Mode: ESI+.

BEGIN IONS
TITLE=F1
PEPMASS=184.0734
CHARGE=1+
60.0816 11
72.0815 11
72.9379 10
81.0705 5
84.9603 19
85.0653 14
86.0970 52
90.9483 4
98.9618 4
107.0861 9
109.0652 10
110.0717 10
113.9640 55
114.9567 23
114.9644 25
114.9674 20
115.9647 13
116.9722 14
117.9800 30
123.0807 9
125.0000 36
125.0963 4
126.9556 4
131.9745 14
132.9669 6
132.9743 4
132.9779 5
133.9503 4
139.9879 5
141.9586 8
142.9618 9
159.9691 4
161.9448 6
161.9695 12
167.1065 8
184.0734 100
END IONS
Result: The ion is C5H15NO4P+. RT 86 s.

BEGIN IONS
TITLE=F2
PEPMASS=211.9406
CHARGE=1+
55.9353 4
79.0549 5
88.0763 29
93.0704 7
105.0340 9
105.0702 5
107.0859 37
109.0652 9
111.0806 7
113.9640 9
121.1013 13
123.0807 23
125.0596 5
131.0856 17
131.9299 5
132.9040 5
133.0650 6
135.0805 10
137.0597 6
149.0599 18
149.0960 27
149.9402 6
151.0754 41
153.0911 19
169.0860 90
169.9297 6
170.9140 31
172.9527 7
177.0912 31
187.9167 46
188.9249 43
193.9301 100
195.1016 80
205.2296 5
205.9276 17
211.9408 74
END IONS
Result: Reads as inorganic or metal-containing ion. A better scan would help confirm this. Estimated probability 0.78. RT 87 s.

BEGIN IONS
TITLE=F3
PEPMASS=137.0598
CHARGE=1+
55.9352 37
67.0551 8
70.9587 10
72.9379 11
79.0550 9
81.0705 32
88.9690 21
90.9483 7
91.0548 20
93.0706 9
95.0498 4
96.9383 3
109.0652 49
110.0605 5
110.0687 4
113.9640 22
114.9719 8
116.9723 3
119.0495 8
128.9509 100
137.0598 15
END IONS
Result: The ion is C8H9O2+. Some main peaks are unassigned, so the spectrum may be mixed. RT 87 s.

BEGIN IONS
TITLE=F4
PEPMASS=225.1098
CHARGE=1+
59.0500 5 C3H7O+ (C7H11NaO3 lost)
85.0654 11 C5H9O+ (C5H9NaO3 lost)
90.9771 6
93.0704 5 C7H9+ (C3H9NaO4 lost)
94.8995 4
95.0497 17 C6H7O+ (C4H11NaO3 lost)
95.0861 5 C7H11+ (C3H7NaO4 lost)
99.0445 7 C5H7O2+ (C5H11NaO2 lost)
109.0652 7 C7H9O+ (C3H9NaO3 lost)
113.9641 6
121.1015 6 C9H13+ (CH5NaO4 lost)
123.0808 7 C8H11O+ (C2H7NaO3 lost)
127.0392 12 C6H7O3+ (C4H11NaO lost)
131.0858 5 C10H11+ (H7NaO4 lost)
138.9642 4
140.0469 5
141.0907 5 C8H13O2+ (C2H5NaO2 lost)
141.9583 4
149.0966 15 C10H13O+ (H5NaO3 lost)
155.0704 14 C8H11O3+ (C2H7NaO lost)
156.9747 4
157.9899 11
161.9695 10
165.0544 5
166.1229 5
167.1067 5 C10H15O2+ (H3NaO2 lost)
181.0500 9
184.9695 11
201.9721 7
203.9953 4
207.0995 4 C10H16NaO3+ (H2O lost)
207.1376 7
209.0818 4
209.1380 4
209.1537 4
225.1098 100 precursor
END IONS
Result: Ion C10H18NaO4+, likely [M+Na]+ of C10H18O4; structure open. A better scan would help confirm this. Estimated probability 0.79. RT 89 s.

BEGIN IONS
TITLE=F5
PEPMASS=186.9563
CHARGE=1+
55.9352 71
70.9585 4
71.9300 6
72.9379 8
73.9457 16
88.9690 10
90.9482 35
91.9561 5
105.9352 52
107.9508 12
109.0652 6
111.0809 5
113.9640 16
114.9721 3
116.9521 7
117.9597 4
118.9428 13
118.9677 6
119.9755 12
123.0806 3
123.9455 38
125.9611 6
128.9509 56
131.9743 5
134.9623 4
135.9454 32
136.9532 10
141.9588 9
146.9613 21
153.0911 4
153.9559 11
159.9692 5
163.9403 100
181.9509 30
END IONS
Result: Reads as inorganic or metal-containing ion. Estimated probability 0.80. RT 89 s.

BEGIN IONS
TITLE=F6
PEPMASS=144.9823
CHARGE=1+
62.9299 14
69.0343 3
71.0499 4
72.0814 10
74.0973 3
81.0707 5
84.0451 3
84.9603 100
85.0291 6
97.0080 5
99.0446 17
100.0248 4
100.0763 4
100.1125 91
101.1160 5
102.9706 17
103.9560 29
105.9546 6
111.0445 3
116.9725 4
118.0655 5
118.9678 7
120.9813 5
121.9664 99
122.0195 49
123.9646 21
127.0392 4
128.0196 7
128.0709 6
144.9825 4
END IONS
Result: Reads as inorganic or metal-containing ion. Estimated probability 0.80. RT 91 s.

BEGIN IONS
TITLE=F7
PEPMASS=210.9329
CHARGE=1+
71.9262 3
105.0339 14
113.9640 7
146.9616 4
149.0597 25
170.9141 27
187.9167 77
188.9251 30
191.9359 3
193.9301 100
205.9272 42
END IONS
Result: Reads as inorganic or metal-containing ion. Estimated probability 0.80. RT 92 s.

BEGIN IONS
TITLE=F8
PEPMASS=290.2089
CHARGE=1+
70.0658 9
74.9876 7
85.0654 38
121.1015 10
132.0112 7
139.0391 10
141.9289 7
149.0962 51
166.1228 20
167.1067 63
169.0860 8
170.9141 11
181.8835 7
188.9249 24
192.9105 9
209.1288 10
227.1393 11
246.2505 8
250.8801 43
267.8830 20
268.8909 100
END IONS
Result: Small ions: 166.1228 C10H16NO+, 121.1015 C9H13+, 85.0654 C5H9O+, 70.0658 C4H8N+. No confident formula. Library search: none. RT 93 s.

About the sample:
Species: Homo sapiens
Acquired on: Q Exactive
Study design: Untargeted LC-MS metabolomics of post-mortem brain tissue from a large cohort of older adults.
Material: brain tissue
Project: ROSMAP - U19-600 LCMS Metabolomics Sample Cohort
Tags: brain
